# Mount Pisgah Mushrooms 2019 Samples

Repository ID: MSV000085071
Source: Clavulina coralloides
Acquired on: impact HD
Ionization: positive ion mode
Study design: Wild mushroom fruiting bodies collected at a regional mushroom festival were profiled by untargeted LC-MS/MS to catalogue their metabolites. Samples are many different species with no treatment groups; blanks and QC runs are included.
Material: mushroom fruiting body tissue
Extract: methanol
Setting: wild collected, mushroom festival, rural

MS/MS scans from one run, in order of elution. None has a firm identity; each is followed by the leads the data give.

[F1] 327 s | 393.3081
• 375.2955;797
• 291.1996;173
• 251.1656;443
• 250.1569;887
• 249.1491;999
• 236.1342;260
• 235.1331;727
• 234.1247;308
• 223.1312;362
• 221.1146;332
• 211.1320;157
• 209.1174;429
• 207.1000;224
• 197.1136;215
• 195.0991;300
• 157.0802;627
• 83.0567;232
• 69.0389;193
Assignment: Neutral losses: H2O to 375.2955.

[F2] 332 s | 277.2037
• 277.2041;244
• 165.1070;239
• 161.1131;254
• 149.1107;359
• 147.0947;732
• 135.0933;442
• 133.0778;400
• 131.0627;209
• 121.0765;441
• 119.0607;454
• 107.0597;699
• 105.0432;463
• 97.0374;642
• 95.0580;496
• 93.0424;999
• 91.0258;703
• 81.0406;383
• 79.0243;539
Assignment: Low-mass fragments fit 119.0607 C7H7N2+.

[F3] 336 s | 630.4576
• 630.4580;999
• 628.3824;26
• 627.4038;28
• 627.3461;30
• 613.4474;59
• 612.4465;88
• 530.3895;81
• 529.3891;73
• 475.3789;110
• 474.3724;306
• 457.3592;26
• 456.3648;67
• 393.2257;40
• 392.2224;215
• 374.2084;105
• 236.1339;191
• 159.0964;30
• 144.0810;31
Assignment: Neutral losses: H2O to 612.4465. Low-mass fragments fit 144.0810 C10H10N+.
